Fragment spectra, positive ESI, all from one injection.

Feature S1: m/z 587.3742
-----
95.0954 Th, 22
139.1126 Th, 18 "C9H15O+"
184.0783 Th, 17
190.1272 Th, 20
195.1141 Th, 21 "C10H15N2O2+"
235.1142 Th, 22
269.1375 Th, 17 "C14H21O5+"
295.1709 Th, 48
313.1770 Th, 100
314.1794 Th, 75
334.2047 Th, 19
339.1839 Th, 18
379.1772 Th, 24 "C20H27O7+"
439.2144 Th, 38
440.2218 Th, 20
512.3540 Th, 24
585.3188 Th, 43
587.3724 Th, 30 "precursor"
-----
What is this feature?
Ion formula probably C33H51N2O7+. This ion alone may not settle the call. RT = 489 s

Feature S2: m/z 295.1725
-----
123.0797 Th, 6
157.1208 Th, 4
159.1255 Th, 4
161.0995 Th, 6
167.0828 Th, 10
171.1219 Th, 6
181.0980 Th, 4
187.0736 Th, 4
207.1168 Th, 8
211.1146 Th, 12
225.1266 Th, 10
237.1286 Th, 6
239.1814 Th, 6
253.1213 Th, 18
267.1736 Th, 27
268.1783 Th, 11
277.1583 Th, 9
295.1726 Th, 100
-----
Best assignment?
No confident formula. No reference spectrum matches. RT = 495 s

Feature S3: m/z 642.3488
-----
107.0475 Th, 11 "C7H7O+"
131.0486 Th, 18 "C9H7O+"
141.0697 Th, 26 "C11H9+"
211.1095 Th, 9 "C15H15O+"
225.1289 Th, 12 "C16H17O+"
227.1066 Th, 22 "C15H15O2+"
235.1110 Th, 68 "C17H15O+"
236.1150 Th, 11
239.1783 Th, 14 "C18H23+"
249.1612 Th, 12 "C19H21+"
253.1213 Th, 16 "C17H17O2+"
267.1738 Th, 80 "C19H23O+"
268.1747 Th, 16
277.1577 Th, 17 "C20H21O+"
295.1683 Th, 100
296.1711 Th, 23
313.1786 Th, 40
314.1822 Th, 10
-----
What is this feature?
Ion C39H48NO7+, likely [M+NH4]+ of C39H44O7; structure open. RT = 498 s

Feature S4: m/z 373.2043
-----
151.1124 Th, 5 "C10H15O+"
187.0831 Th, 8
199.1136 Th, 11 "C14H15O+ loss of C8H14O4"
217.1231 Th, 30 "C14H17O2+ loss of C8H12O3"
247.2407 Th, 6
253.1261 Th, 10
265.2537 Th, 9
267.1732 Th, 7 "C19H23O+ loss of C3H6O4"
277.1654 Th, 7
295.1677 Th, 52
295.2056 Th, 5 "C21H27O+ loss of CH2O4"
295.2192 Th, 5
296.1682 Th, 7
313.1778 Th, 100
313.2175 Th, 7
314.1813 Th, 17
339.2872 Th, 11
357.2974 Th, 5
-----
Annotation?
Ion C22H29O5+, likely [M+H]+ of C22H28O5; structure open. RT = 498 s

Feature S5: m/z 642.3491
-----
107.0477 Th, 10 "C7H7O+"
131.0486 Th, 19 "C9H7O+"
141.0694 Th, 28 "C11H9+"
199.1119 Th, 8 "C14H15O+"
225.1254 Th, 12 "C16H17O+"
227.1062 Th, 19 "C15H15O2+"
235.1110 Th, 78 "C17H15O+"
236.1163 Th, 15
239.1781 Th, 11 "C18H23+"
249.1633 Th, 10 "C19H21+"
253.1242 Th, 19 "C17H17O2+"
267.1732 Th, 86 "C19H23O+"
268.1760 Th, 18
277.1582 Th, 24 "C20H21O+"
295.1679 Th, 100
296.1713 Th, 26
313.1793 Th, 39
314.1822 Th, 13
-----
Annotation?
Ion C39H48NO7+, likely [M+NH4]+ of C39H44O7; structure open. RT = 499 s

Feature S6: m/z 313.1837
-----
123.0788 Th, 26 "C8H11O+ loss of C12H14O2"
161.0922 Th, 20
163.1115 Th, 29 "C11H15O+ loss of C9H10O2"
171.0798 Th, 25 "C12H11O+ loss of C8H14O2"
183.1156 Th, 20 "C14H15+ loss of C6H10O3"
191.1089 Th, 21
195.1247 Th, 20
207.1176 Th, 29 "C16H15+ loss of C4H10O3"
211.1095 Th, 25 "C15H15O+ loss of C5H10O2"
225.1254 Th, 32 "C16H17O+ loss of C4H8O2"
237.1285 Th, 29 "C17H17O+ loss of C3H8O2"
239.1806 Th, 21 "C18H23+ loss of C2H2O3"
249.1598 Th, 23
267.1739 Th, 34 "C19H23O+ loss of CH2O2"
277.1623 Th, 23
285.1884 Th, 28
295.1685 Th, 100
296.1722 Th, 20
-----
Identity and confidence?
Ion formula probably C20H25O3+. RT = 502 s

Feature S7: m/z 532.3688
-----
267.1725 Th, 5 "C19H23O+"
295.1685 Th, 16
296.1743 Th, 5
313.1794 Th, 100
314.1830 Th, 26
-----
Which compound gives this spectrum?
Ion C31H50NO6+, likely [M+NH4]+ of C31H46O6; structure open. RT = 502 s

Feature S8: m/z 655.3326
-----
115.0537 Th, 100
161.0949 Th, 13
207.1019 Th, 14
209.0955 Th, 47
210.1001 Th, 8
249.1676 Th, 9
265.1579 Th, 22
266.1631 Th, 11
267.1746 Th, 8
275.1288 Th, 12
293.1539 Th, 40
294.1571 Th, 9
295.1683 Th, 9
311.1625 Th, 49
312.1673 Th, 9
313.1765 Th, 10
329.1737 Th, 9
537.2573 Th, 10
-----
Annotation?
Ranked ion formulas (unconfirmed): C34H47N4O9+, score 0.12. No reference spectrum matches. RT = 503 s

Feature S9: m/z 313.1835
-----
145.1015 Th, 22 "C11H13+ loss of C9H12O3"
159.0792 Th, 19 "C11H11O+ loss of C9H14O2"
163.1106 Th, 25 "C11H15O+ loss of C9H10O2"
171.1140 Th, 23
195.1147 Th, 18 "C15H15+ loss of C5H10O3"
197.0949 Th, 22 "C14H13O+ loss of C6H12O2"
207.1186 Th, 20 "C16H15+ loss of C4H10O3"
213.1271 Th, 17 "C15H17O+ loss of C5H8O2"
225.1286 Th, 37 "C16H17O+ loss of C4H8O2"
226.1311 Th, 17
235.1114 Th, 21 "C17H15O+ loss of C3H10O2"
249.1589 Th, 16
253.1196 Th, 26 "C17H17O2+ loss of C3H8O"
267.1753 Th, 29 "C19H23O+ loss of CH2O2"
277.1548 Th, 27 "C20H21O+ loss of 2 H2O"
285.1830 Th, 23 "C19H25O2+ loss of CO"
295.1683 Th, 100
296.1722 Th, 17
-----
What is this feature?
Ion formula probably C20H25O3+. This scan alone may not settle the call. RT = 504 s

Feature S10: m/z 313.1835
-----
123.0801 Th, 19 "C8H11O+ loss of C12H14O2"
147.1186 Th, 16
163.1105 Th, 21 "C11H15O+ loss of C9H10O2"
173.0958 Th, 13 "C12H13O+ loss of C8H12O2"
191.1107 Th, 13
197.1340 Th, 16 "C15H17+ loss of C5H8O3"
199.1125 Th, 26 "C14H15O+ loss of C6H10O2"
207.1169 Th, 26 "C16H15+ loss of C4H10O3"
209.1353 Th, 18
211.1083 Th, 30
225.1257 Th, 30 "C16H17O+ loss of C4H8O2"
239.1789 Th, 16 "C18H23+ loss of C2H2O3"
249.1625 Th, 13 "C19H21+ loss of CH2O2 + H2O"
253.1138 Th, 13
253.1504 Th, 14
267.1748 Th, 37 "C19H23O+ loss of CH2O2"
285.1850 Th, 21 "C19H25O2+ loss of CO"
295.1674 Th, 100
-----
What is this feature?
Ion formula probably C20H25O3+. This scan alone may not settle the call. RT = 506 s

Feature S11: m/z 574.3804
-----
161.0611 Th, 6 "C10H9O2+"
171.0815 Th, 6 "C12H11O+"
211.1077 Th, 7
225.1261 Th, 9 "C16H17O+"
237.1252 Th, 8 "C17H17O+"
239.1082 Th, 6 "C16H15O2+"
239.1432 Th, 5 "C17H19O+"
249.1635 Th, 7 "C19H21+"
253.1228 Th, 7 "C17H17O2+"
267.1735 Th, 30 "C19H23O+"
268.1770 Th, 7
277.1573 Th, 11 "C20H21O+"
295.1690 Th, 100
296.1720 Th, 22
313.1795 Th, 32
314.1817 Th, 6
355.1914 Th, 8 "C22H27O4+"
373.2036 Th, 5 "C22H29O5+"
-----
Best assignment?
Ion C33H52NO7+, likely [M+NH4]+ of C33H48O7; structure open. This scan alone may not settle the call. RT = 506 s

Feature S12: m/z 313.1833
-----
123.0461 Th, 49
135.1219 Th, 25
159.0906 Th, 29
161.0942 Th, 25 "C11H13O+ loss of C9H12O2"
171.0837 Th, 27
183.0773 Th, 23
183.1165 Th, 40 "C14H15+ loss of C6H10O3"
191.1057 Th, 60 "C12H15O2+ loss of C8H10O"
195.1167 Th, 25 "C15H15+ loss of C5H10O3"
207.1132 Th, 45
211.1196 Th, 24
217.1207 Th, 25 "C14H17O2+ loss of C6H8O"
227.1439 Th, 29 "C16H19O+ loss of C4H6O2"
234.1274 Th, 25
267.1745 Th, 98 "C19H23O+ loss of CH2O2"
277.1648 Th, 62
295.1692 Th, 100
296.1726 Th, 36
-----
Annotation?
Ion formula probably C20H25O3+. This scan alone may not settle the call. RT = 508 s

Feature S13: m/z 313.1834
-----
93.0715 Th, 4 "C7H9+"
147.1175 Th, 6 "C11H15+ loss of C9H10O3"
161.0953 Th, 5 "C11H13O+ loss of C9H12O2"
163.1092 Th, 5
169.0997 Th, 4 "C13H13+ loss of C7H12O3"
171.0773 Th, 4
173.0921 Th, 6
179.0904 Th, 4
183.1167 Th, 4 "C14H15+ loss of C6H10O3"
197.1328 Th, 5 "C15H17+ loss of C5H8O3"
211.1149 Th, 6
217.1276 Th, 6
225.1267 Th, 10 "C16H17O+ loss of C4H8O2"
229.1229 Th, 4 "C15H17O2+ loss of C5H8O"
267.1747 Th, 12 "C19H23O+ loss of CH2O2"
277.1675 Th, 4
295.1673 Th, 17
313.1797 Th, 100
-----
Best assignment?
Ion formula probably C20H25O3+. This scan alone may not settle the call. RT = 508 s

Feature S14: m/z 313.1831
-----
121.0628 Th, 4 "C8H9O+ loss of C12H16O2"
123.0817 Th, 7 "C8H11O+ loss of C12H14O2"
157.1034 Th, 4
163.1158 Th, 7
171.0804 Th, 5 "C12H11O+ loss of C8H14O2"
173.0955 Th, 8 "C12H13O+ loss of C8H12O2"
185.0955 Th, 5 "C13H13O+ loss of C7H12O2"
191.1109 Th, 4
207.1180 Th, 6 "C16H15+ loss of C4H10O3"
211.1150 Th, 6
217.1193 Th, 4 "C14H17O2+ loss of C6H8O"
225.1248 Th, 6 "C16H17O+ loss of C4H8O2"
245.1210 Th, 4
253.1208 Th, 7 "C17H17O2+ loss of C3H8O"
267.1729 Th, 6 "C19H23O+ loss of CH2O2"
268.1776 Th, 4
295.1688 Th, 17
313.1792 Th, 100
-----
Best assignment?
Ion formula probably C20H25O3+. This scan alone may not settle the call. RT = 509 s

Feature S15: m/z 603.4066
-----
131.0484 Th, 12 "C9H7O+"
157.0647 Th, 19 "C11H9O+"
210.1049 Th, 11
253.1251 Th, 15 "C10H21O7+"
254.1314 Th, 12
259.1607 Th, 12
267.1688 Th, 18 "C14H23N2O3+"
277.1599 Th, 36 "C20H21O+"
278.1596 Th, 15 "C12H24NO6+"
295.1680 Th, 100
296.1736 Th, 13
297.1659 Th, 12
313.1802 Th, 54
314.1794 Th, 30
355.1938 Th, 28 "C22H27O4+"
373.1886 Th, 15
376.8277 Th, 12
603.4051 Th, 14 "precursor"
-----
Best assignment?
Ion formula probably C34H55N2O7+. This ion alone may not settle the call. RT = 511 s

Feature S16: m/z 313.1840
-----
121.0641 Th, 3 "C8H9O+ loss of C12H16O2"
123.0807 Th, 5 "C8H11O+ loss of C12H14O2"
163.1112 Th, 4 "C11H15O+ loss of C9H10O2"
171.0796 Th, 5 "C12H11O+ loss of C8H14O2"
197.1333 Th, 4 "C15H17+ loss of C5H8O3"
199.1117 Th, 3 "C14H15O+ loss of C6H10O2"
207.1173 Th, 7 "C16H15+ loss of C4H10O3"
211.1117 Th, 4 "C15H15O+ loss of C5H10O2"
217.1222 Th, 4 "C14H17O2+ loss of C6H8O"
225.1275 Th, 7 "C16H17O+ loss of C4H8O2"
249.1646 Th, 3 "C19H21+ loss of CH2O2 + H2O"
253.1212 Th, 5 "C17H17O2+ loss of C3H8O"
267.1747 Th, 9 "C19H23O+ loss of CH2O2"
277.1594 Th, 5 "C20H21O+ loss of 2 H2O"
285.1826 Th, 4 "C19H25O2+ loss of CO"
295.1675 Th, 15
296.1729 Th, 4
313.1797 Th, 100
-----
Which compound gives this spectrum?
Ion formula probably C20H25O3+. RT = 515 s

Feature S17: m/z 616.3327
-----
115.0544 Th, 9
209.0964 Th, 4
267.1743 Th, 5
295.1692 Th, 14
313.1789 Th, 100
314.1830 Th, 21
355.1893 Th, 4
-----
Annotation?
Ranked ion formulas (unconfirmed): C30H50NO12+, score 0.24. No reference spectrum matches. RT = 515 s

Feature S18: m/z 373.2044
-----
123.0465 Th, 6
123.0802 Th, 10 "C8H11O+"
149.0944 Th, 8 "C10H13O+"
173.1304 Th, 6 "C13H17+"
191.1400 Th, 6
199.1110 Th, 16 "C14H15O+ loss of C8H14O4"
203.1430 Th, 7 "C14H19O+ loss of C8H10O4"
217.1230 Th, 44 "C14H17O2+ loss of C8H12O3"
218.1250 Th, 10
249.1637 Th, 6 "C19H21+ loss of C3H8O5"
253.1193 Th, 12 "C17H17O2+ loss of C5H12O3"
267.1736 Th, 11 "C19H23O+ loss of C3H6O4"
277.1582 Th, 6 "C20H21O+ loss of C2H8O4"
295.1675 Th, 55
296.1722 Th, 12
313.1793 Th, 100
314.1812 Th, 22
355.1893 Th, 10 "C22H27O4+ loss of H2O"
-----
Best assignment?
Ion C22H29O5+, likely [M+H]+ of C22H28O5; structure open. RT = 516 s

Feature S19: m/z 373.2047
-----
123.0424 Th, 7 "C7H7O2+"
123.0798 Th, 8 "C8H11O+"
149.0978 Th, 4
171.1203 Th, 5
177.0895 Th, 4 "C11H13O2+ loss of C11H16O3"
189.1284 Th, 4 "C13H17O+ loss of C9H12O4"
199.1097 Th, 13 "C14H15O+ loss of C8H14O4"
211.1118 Th, 5 "C15H15O+ loss of C7H14O4"
217.1220 Th, 34 "C14H17O2+ loss of C8H12O3"
218.1260 Th, 6
253.1213 Th, 7 "C17H17O2+ loss of C5H12O3"
267.1730 Th, 9 "C19H23O+ loss of C3H6O4"
277.1615 Th, 7
295.1673 Th, 43
296.1709 Th, 7
313.1803 Th, 100
314.1808 Th, 23
355.1878 Th, 7 "C22H27O4+ loss of H2O"
-----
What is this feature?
Ion C22H29O5+, likely [M+H]+ of C22H28O5; structure open. RT = 517 s

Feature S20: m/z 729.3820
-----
93.0669 Th, 5 "C2H9N2O2+"
125.8321 Th, 5
130.1575 Th, 13 "C8H20N+"
131.0611 Th, 5 "C8H7N2+"
158.9640 Th, 6
159.8963 Th, 5
173.1301 Th, 6
185.1628 Th, 5 "C10H21N2O+"
226.9506 Th, 29
227.1063 Th, 6 "C15H15O2+"
280.2931 Th, 6
301.2657 Th, 5 "C20H33N2+"
310.7273 Th, 5
324.1678 Th, 5
357.1349 Th, 5
525.3171 Th, 14
709.2155 Th, 5
729.3718 Th, 100 "precursor"
-----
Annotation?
Ion formula probably C42H53N2O9+. This ion alone may not settle the call. RT = 518 s

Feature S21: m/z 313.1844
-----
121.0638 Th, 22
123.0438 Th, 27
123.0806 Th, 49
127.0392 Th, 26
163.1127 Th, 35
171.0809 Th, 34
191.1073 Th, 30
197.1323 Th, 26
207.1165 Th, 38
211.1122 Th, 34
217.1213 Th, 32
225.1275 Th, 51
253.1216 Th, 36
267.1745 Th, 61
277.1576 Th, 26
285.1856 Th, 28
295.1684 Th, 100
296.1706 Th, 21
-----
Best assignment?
No confident formula. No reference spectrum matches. RT = 523 s

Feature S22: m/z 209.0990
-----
91.0537 Th, 7 "C7H7+ loss of C8H6O"
115.0542 Th, 100 "C9H7+ loss of C6H6O"
131.0476 Th, 11 "C9H7O+ loss of C6H6"
166.0769 Th, 16
167.0792 Th, 5
181.1009 Th, 11 "C14H13+ loss of CO"
209.0958 Th, 20 "precursor"
-----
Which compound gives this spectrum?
Ion formula probably C15H13O+. RT = 524 s

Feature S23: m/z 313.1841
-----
123.0446 Th, 4 "C7H7O2+ loss of C13H18O"
123.0799 Th, 8 "C8H11O+ loss of C12H14O2"
127.0388 Th, 14 "C6H7O3+ loss of C14H18"
163.1111 Th, 5 "C11H15O+ loss of C9H10O2"
171.0809 Th, 5 "C12H11O+ loss of C8H14O2"
183.1088 Th, 5
197.1322 Th, 4 "C15H17+ loss of C5H8O3"
199.1125 Th, 5 "C14H15O+ loss of C6H10O2"
207.1168 Th, 7 "C16H15+ loss of C4H10O3"
211.1125 Th, 4 "C15H15O+ loss of C5H10O2"
217.1230 Th, 5 "C14H17O2+ loss of C6H8O"
225.1271 Th, 5 "C16H17O+ loss of C4H8O2"
253.1213 Th, 6 "C17H17O2+ loss of C3H8O"
267.1736 Th, 9 "C19H23O+ loss of CH2O2"
277.1581 Th, 4 "C20H21O+ loss of 2 H2O"
285.1840 Th, 5 "C19H25O2+ loss of CO"
295.1689 Th, 19
313.1795 Th, 100
-----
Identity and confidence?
Ion formula probably C20H25O3+. RT = 526 s

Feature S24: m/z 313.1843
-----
99.0443 Th, 6 "C5H7O2+"
123.0438 Th, 5 "C7H7O2+ loss of C13H18O"
123.0796 Th, 8 "C8H11O+ loss of C12H14O2"
127.0385 Th, 22 "C6H7O3+ loss of C14H18"
163.1110 Th, 5 "C11H15O+ loss of C9H10O2"
171.0814 Th, 6 "C12H11O+ loss of C8H14O2"
183.1064 Th, 8
199.1125 Th, 4 "C14H15O+ loss of C6H10O2"
207.1165 Th, 8 "C16H15+ loss of C4H10O3"
211.1118 Th, 5 "C15H15O+ loss of C5H10O2"
217.1222 Th, 4 "C14H17O2+ loss of C6H8O"
225.1277 Th, 10 "C16H17O+ loss of C4H8O2"
253.1226 Th, 5 "C17H17O2+ loss of C3H8O"
267.1742 Th, 9 "C19H23O+ loss of CH2O2"
277.1569 Th, 4 "C20H21O+ loss of 2 H2O"
285.1848 Th, 4 "C19H25O2+ loss of CO"
295.1692 Th, 18
313.1797 Th, 100
-----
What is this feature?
Ion formula probably C20H25O3+. RT = 527 s

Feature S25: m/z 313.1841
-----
99.0430 Th, 22 "C5H7O2+"
121.0646 Th, 14 "C8H9O+ loss of C12H16O2"
123.0431 Th, 15 "C7H7O2+ loss of C13H18O"
123.0807 Th, 25 "C8H11O+ loss of C12H14O2"
127.0387 Th, 100 "C6H7O3+ loss of C14H18"
163.1118 Th, 22 "C11H15O+ loss of C9H10O2"
171.0800 Th, 18 "C12H11O+ loss of C8H14O2"
183.1015 Th, 34 "C10H15O3+ loss of C10H10"
191.1068 Th, 14 "C12H15O2+ loss of C8H10O"
197.1317 Th, 16 "C15H17+ loss of C5H8O3"
207.1160 Th, 28 "C16H15+ loss of C4H10O3"
211.1112 Th, 18 "C15H15O+ loss of C5H10O2"
225.1277 Th, 27 "C16H17O+ loss of C4H8O2"
253.1231 Th, 20 "C17H17O2+ loss of C3H8O"
267.1743 Th, 34 "C19H23O+ loss of CH2O2"
277.1575 Th, 14 "C20H21O+ loss of 2 H2O"
285.1848 Th, 17 "C19H25O2+ loss of CO"
295.1696 Th, 68
-----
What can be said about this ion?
Ion formula probably C20H25O3+. RT = 528 s

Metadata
Source: Euphorbia abdelkuri
Instrument: Maxis II q-TOF
Preparation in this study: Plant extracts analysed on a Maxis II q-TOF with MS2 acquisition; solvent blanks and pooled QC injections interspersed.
Study: Various plant parts
